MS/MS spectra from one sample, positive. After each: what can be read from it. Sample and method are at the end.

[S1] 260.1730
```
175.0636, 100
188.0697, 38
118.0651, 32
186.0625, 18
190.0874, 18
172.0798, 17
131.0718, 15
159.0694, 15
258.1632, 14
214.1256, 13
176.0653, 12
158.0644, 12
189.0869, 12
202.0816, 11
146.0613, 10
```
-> Reads as calcium adduct ion (CaC15H26N+). A better scan would help confirm this. (p = 0.62). Retention 8.4 min.

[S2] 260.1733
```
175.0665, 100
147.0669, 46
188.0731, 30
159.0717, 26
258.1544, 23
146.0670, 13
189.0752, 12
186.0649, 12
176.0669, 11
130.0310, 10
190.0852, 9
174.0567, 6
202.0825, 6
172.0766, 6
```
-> Reads as calcium adduct ion (CaC15H26N+). A better scan would help confirm this. (p = 0.63). Retention 8.5 min.

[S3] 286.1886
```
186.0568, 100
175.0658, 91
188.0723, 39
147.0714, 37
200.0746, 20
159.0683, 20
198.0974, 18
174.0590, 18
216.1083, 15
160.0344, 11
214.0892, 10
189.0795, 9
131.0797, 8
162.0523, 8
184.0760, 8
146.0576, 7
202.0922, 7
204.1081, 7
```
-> Reads as calcium adduct ion (CaC17H28N+). A better scan would help confirm this. (p = 0.73). Retention 8.5 min.

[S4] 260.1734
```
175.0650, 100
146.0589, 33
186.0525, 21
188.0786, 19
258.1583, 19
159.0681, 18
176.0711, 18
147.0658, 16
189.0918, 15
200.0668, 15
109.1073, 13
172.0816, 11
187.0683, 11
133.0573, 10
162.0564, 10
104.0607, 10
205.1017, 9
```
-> Reads as calcium adduct ion (CaC15H26N+). A better scan would help confirm this. (p = 0.58). Retention 8.6 min.

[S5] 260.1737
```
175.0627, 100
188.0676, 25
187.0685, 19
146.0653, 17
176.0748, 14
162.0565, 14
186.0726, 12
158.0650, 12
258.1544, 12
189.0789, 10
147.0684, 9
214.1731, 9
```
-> Reads as calcium adduct ion (CaC15H26N+). A better scan would help confirm this. (p = 0.74). Retention 8.6 min.

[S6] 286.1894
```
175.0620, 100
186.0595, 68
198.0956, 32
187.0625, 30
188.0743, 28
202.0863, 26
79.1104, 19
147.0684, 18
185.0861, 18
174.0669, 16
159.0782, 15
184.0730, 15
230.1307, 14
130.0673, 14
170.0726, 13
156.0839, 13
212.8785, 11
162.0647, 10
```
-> Reads as calcium adduct ion (CaC17H28N+). A better scan would help confirm this. (p = 0.71). Retention 8.6 min.

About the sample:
Organism or sample type: Pseudomonas aeruginosa
Instrument: microTOF LC
Preparation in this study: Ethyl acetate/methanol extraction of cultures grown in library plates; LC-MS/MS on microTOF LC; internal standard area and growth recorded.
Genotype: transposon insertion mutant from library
Extract: ethyl acetate/methanol
Strain: PA14
Data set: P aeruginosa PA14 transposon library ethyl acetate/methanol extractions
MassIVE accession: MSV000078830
